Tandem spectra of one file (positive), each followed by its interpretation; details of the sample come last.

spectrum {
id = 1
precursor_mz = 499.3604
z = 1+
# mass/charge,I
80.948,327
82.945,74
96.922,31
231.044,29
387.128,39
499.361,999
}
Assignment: Ion formula C26H52NaO7+; adduct and structure open. This ion alone may not settle the call. Eluted at 354 s.

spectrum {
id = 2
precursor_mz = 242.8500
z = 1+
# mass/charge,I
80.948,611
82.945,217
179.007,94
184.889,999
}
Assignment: Likely inorganic or metal-containing ion. (p = 0.80). Eluted at 355 s.

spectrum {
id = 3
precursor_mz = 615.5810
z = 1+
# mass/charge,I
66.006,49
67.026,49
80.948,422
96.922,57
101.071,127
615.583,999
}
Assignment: Ion formula C38H76N2NaO2+; adduct and structure open. This ion alone may not settle the call. Eluted at 358 s.

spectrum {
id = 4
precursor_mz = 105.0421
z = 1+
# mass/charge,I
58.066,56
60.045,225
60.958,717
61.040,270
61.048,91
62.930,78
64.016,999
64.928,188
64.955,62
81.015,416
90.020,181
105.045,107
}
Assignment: Small ions: 60.045 C2H6NO+. Eluted at 363 s.

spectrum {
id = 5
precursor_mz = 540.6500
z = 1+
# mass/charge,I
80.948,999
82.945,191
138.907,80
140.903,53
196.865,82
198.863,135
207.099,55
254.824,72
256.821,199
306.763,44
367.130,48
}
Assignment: Likely inorganic or metal-containing ion. (p = 0.80). Eluted at 367 s.

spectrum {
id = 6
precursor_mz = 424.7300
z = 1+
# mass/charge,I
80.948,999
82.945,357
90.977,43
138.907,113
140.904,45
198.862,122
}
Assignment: Likely inorganic or metal-containing ion. (p = 0.80). Eluted at 371 s.

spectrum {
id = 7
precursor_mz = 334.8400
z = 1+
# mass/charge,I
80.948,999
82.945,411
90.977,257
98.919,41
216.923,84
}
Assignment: Likely inorganic or metal-containing ion. (p = 0.80). Eluted at 372 s.

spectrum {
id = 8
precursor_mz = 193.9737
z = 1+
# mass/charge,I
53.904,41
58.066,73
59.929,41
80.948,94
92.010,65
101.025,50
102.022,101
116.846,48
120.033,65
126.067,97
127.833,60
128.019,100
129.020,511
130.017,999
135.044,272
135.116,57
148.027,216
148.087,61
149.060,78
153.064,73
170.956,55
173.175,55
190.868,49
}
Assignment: No annotation. Eluted at 374 s.

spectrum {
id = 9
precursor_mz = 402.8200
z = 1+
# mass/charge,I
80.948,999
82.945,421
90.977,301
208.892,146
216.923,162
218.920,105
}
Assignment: Likely inorganic or metal-containing ion. (p = 0.80). Eluted at 375 s.

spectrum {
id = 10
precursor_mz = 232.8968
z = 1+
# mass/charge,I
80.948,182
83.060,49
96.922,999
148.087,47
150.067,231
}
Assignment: Likely inorganic or metal-containing ion. (p = 0.80). Eluted at 375 s.

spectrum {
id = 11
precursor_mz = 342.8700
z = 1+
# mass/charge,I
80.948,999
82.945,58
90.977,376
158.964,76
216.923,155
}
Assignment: Likely inorganic or metal-containing ion. (p = 0.80). Eluted at 376 s.

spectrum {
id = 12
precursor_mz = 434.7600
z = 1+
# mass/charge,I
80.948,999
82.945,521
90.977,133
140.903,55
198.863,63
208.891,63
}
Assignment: Likely inorganic or metal-containing ion. (p = 0.80). Eluted at 378 s.

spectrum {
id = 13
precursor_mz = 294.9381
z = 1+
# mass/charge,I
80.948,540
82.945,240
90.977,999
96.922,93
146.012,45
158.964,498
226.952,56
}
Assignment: Likely inorganic or metal-containing ion. (p = 0.80). Eluted at 383 s.

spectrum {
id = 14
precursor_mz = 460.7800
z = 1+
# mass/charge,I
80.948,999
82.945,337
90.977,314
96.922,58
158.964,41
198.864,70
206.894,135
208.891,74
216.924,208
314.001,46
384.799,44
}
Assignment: Likely inorganic or metal-containing ion. (p = 0.80). Eluted at 384 s.

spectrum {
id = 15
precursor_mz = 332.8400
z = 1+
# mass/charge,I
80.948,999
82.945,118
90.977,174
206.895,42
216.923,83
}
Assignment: Likely inorganic or metal-containing ion. (p = 0.80). Eluted at 392 s.

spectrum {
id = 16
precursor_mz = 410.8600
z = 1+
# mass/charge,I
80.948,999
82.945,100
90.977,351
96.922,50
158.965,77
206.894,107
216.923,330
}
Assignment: Likely inorganic or metal-containing ion. (p = 0.80). Eluted at 394 s.

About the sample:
Source given for the study: environmental samples
Mass spectrometer: Q Exactive
Preparation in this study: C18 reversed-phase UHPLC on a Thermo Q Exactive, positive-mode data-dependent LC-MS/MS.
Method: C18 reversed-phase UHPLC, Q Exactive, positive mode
Project: EMP 500 Metabolomics
